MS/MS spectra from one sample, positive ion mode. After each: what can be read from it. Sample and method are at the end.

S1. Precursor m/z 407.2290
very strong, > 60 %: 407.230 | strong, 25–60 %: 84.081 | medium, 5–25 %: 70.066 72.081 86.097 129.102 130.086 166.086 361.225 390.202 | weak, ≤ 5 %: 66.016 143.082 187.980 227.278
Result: Best ion formula, uncertain: C20H31N4O5+. The call may need more than this one scan. Eluted at 149 s.
Peak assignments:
- 70.066 = C4H8N+
- 72.081 = C4H10N+
- 84.081 = C5H10N+
- 86.097 = C5H12N+
- 129.102 = C6H13N2O+
- 130.086 = C6H12NO2+
- 143.082 = C6H11N2O2+
- 166.086 = C9H12NO2+
- 361.225 = C19H29N4O3+
- 390.202 = C20H28N3O5+
- 407.230 = precursor
Structure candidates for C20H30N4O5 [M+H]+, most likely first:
- Ile-Gln-Phe, CCC(C)C(N)C(=O)NC(CCC(N)=O)C(=O)NC(Cc1ccccc1)C(=O)O: 26%
- Leu-Gln-Phe, CC(C)CC(N)C(=O)NC(CCC(N)=O)C(=O)NC(Cc1ccccc1)C(=O)O: 8%
- not listed: 66%

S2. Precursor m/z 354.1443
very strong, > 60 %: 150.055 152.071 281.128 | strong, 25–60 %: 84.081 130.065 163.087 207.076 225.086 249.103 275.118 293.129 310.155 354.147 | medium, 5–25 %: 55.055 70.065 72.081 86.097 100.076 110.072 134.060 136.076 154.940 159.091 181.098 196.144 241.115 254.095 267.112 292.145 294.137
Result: Tentative formulas, best first: C19H20N3O4+ 0.75. If right, neutral C19H19N3O4, [M+H]+. Under C19H20N3O4+: main product ions: 310.155 C18H20N3O2+, 293.129 C18H17N2O2+, 292.145 C18H18N3O+, 281.128 C17H17N2O2+, 275.118 C18H15N2O+, 267.112 C16H15N2O2+, 249.103 C16H13N2O+, 207.076 C10H11N2O3+, 181.098 C9H13N2O2+, 163.087 C9H11N2O+, 159.091 C10H11N2+, 152.071 C8H10NO2+, 150.055 C8H8NO2+, 136.076 C8H10NO+, 134.060 C8H8NO+, 130.065 C9H8N+, 110.072 C5H8N3+, 100.076 C5H10NO+, 86.097 C5H12N+, 84.081 C5H10N+, 72.081 C4H10N+, 70.065 C4H8N+, 55.055 C4H7+. Mass differences fit CO2 to 310.155. Eluted at 152 s.

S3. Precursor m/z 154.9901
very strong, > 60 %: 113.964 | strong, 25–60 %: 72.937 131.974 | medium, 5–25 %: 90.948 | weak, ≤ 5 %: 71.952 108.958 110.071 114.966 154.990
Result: Likely inorganic or metal-containing ion. Eluted at 147 s.

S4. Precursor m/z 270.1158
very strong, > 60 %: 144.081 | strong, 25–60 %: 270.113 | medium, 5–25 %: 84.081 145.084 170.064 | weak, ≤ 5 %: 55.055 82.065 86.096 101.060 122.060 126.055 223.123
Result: Tentative formulas, best first: C13H20NO3S+ 0.50. If right, neutral C13H19NO3S, [M+H]+. Under C13H20NO3S+: peaks explained: 170.064 C8H12NOS+, 144.081 C10H10N+, 101.060 C5H9O2+, 84.081 C5H10N+. Eluted at 149 s.

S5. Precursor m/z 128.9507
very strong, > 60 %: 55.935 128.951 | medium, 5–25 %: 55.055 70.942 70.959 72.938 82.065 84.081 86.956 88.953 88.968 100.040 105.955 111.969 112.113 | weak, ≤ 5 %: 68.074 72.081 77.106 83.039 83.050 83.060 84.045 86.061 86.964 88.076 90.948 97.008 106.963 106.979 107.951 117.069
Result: Likely inorganic or metal-containing ion. Eluted at 151 s.

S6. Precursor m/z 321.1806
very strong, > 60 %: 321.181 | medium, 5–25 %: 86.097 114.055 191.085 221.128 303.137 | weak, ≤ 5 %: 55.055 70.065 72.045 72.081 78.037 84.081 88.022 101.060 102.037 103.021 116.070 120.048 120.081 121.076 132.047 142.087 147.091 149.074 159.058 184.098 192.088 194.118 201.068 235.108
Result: Low-mass fragments fit 120.081 C8H10N+, 114.055 C5H8NO2+, 86.097 C5H12N+, 84.081 C5H10N+, 72.081 C4H10N+, 70.065 C4H8N+. Commonly read as 86.097 (leucine or isoleucine immonium), though other structures fit. Eluted at 146 s.

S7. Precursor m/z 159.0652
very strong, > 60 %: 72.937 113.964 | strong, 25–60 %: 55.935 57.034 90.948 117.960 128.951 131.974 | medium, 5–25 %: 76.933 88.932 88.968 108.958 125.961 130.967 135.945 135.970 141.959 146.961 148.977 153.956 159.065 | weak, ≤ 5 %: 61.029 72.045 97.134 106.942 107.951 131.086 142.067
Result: Best ion formula, uncertain: C7H11O4+. This scan alone may not settle the call. Some main peaks are unassigned, so the spectrum may be mixed. Eluted at 150 s.

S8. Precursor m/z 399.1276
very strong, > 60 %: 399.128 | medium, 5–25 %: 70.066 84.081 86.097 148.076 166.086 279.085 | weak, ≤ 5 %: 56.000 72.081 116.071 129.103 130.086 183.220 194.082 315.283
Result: [M+Na]+ of C17H20N4O6; best candidate, uncertain: Riboflavin, Cc1cc2nc3c(=O)[nH]c(=O)nc-3n(CC(O)C(O)C(O)CO)c2cc1C. Class: Pteridines and derivatives. Eluted at 150 s.
Peak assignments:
- 70.066 = C4H8N+
- 72.081 = C4H10N+
- 84.081 = C5H10N+
- 86.097 = C5H12N+
- 116.071 = C5H10NO2+
- 129.103 = C6H13N2O+
- 130.086 = C6H12NO2+
- 148.076 = C9H10NO+
- 166.086 = C9H12NO2+
- 194.082 = C10H12NO3+
- 399.128 = precursor
Structure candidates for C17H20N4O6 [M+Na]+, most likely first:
- Riboflavin, Cc1cc2nc3c(=O)[nH]c(=O)nc-3n(CC(O)C(O)C(O)CO)c2cc1C: 61%
- Cc1cc(CC(O)C(O)C(O)CO)c2nc3[nH]c(=O)[nH]c(=O)c3nc2c1C: 7%
- Cc1cc2nc3[nH]c(=O)n(CC(O)C(O)C(O)CO)c(=O)c3nc2cc1C: 7%
- Cc1cc2nc(-c3nnco3)c(=O)n(CC(O)C(O)C(O)CO)c2cc1C: 6%
- Cc1cc2nc3c(=O)[nH]c(=O)[nH]c3nc2cc1CCC(O)C(O)C(O)CO: 4%
- not listed: 15%

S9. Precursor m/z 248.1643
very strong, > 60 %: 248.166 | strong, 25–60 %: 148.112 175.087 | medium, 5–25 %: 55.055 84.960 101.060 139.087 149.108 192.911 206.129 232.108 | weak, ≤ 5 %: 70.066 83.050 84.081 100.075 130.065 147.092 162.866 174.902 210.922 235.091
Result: Best ion formula, uncertain: C15H22NO2+. Eluted at 145 s.

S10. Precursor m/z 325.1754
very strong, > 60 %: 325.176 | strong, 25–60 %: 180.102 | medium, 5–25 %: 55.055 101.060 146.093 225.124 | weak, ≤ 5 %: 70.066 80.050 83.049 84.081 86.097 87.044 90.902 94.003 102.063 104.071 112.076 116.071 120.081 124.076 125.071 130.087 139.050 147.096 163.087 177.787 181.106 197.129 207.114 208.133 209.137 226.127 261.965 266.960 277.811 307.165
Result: Best ion formula, uncertain: C16H25N2O5+. This scan alone may not settle the call. Eluted at 150 s.
Peak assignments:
- 55.055 = C4H7+
- 70.066 = C4H8N+
- 80.050 = C5H6N+
- 83.049 = C5H7O+
- 84.081 = C5H10N+
- 101.060 = C5H9O2+
- 125.071 = C6H9N2O+
- 130.087 = C6H12NO2+
- 180.102 = C10H14NO2+
- 197.129 = C10H17N2O2+
- 207.114 = C11H15N2O2+
- 225.124 = C11H17N2O3+
- 307.165 = C16H23N2O4+
- 325.176 = precursor

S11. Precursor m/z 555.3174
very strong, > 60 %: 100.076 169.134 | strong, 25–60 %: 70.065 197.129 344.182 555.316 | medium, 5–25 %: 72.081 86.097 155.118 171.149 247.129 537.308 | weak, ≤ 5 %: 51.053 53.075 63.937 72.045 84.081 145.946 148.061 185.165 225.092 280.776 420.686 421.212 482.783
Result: Best ion formula, uncertain: C30H43N4O6+. Eluted at 148 s.
Peak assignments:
- 70.065 = C4H8N+
- 72.081 = C4H10N+
- 86.097 = C5H12N+
- 100.076 = C5H10NO+
- 148.061 = C5H10NO4+
- 155.118 = C8H15N2O+
- 169.134 = C9H17N2O+
- 171.149 = C9H19N2O+
- 185.165 = C10H21N2O+
- 197.129 = C10H17N2O2+
- 247.129 = C10H19N2O5+
- 344.182 = C15H26N3O6+
- 537.308 = C30H41N4O5+
- 555.316 = precursor

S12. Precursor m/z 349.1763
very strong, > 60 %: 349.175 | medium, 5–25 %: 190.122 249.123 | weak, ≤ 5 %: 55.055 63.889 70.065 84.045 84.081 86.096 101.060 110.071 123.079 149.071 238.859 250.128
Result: Best ion formula, uncertain: C18H25N2O5+. The call may need more than this one scan. Eluted at 151 s.
Peak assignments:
- 55.055 = C4H7+
- 70.065 = C4H8N+
- 84.045 = C4H6NO+
- 84.081 = C5H10N+
- 86.096 = C5H12N+
- 101.060 = C5H9O2+
- 149.071 = C8H9N2O+
- 190.122 = C12H16NO+
- 249.123 = C13H17N2O3+
- 349.175 = precursor

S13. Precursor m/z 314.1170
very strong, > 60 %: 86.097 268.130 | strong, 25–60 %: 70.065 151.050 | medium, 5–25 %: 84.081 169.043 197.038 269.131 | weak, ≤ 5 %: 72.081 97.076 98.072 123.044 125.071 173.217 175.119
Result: Tentative formulas, best first: C13H20N3O4S+ 0.68. If right, neutral C13H19N3O4S, [M+H]+. Under C13H20N3O4S+: fragment formulas: 268.130 C12H18N3O4+, 197.038 C8H9N2O2S+, 169.043 C7H9N2OS+, 151.050 C7H7N2O2+, 125.071 C6H9N2O+, 86.097 C5H12N+, 84.081 C5H10N+, 70.065 C4H8N+. Eluted at 150 s.

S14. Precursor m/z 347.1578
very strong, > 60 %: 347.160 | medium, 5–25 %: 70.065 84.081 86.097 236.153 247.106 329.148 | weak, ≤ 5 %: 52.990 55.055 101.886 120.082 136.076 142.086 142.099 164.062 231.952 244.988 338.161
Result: Best ion formula, uncertain: C16H24N2NaO5+. Another ion of the same compound would help confirm this. Eluted at 147 s.
Peak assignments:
- 55.055 = C4H7+
- 70.065 = C4H8N+
- 84.081 = C5H10N+
- 86.097 = C5H12N+
- 120.082 = C8H10N+
- 136.076 = C8H10NO+
- 142.086 = C7H12NO2+
- 164.062 = C13H8+•
- 236.153 = C13H20N2O2+•
- 247.106 = C11H16N2NaO3+
- 329.148 = C16H22N2NaO4+
- 347.160 = precursor

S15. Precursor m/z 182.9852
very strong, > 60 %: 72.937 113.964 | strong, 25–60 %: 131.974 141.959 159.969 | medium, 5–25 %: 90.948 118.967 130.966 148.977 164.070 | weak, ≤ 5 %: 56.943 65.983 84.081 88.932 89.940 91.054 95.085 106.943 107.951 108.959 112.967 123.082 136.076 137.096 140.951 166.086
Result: Likely inorganic or metal-containing ion. Eluted at 148 s.

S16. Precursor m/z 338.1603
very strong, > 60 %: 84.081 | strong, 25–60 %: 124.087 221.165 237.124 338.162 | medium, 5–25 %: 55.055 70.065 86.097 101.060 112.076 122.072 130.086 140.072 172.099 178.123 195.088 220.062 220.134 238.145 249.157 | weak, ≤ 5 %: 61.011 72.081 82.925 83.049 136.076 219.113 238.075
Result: Best ion formula, uncertain: C17H24NO6+. The call may need more than this one scan. Eluted at 149 s.

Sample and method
Organism: Rattus norvegicus
Mass spectrometer: Q Exactive
Preparation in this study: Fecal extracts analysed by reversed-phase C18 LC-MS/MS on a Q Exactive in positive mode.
Treatment: control diet
Material: feces
Dataset: ONR Primary - Rat - fecal
Tags: ONR, Stool, metabolomics, sleep, GNPS
Accession: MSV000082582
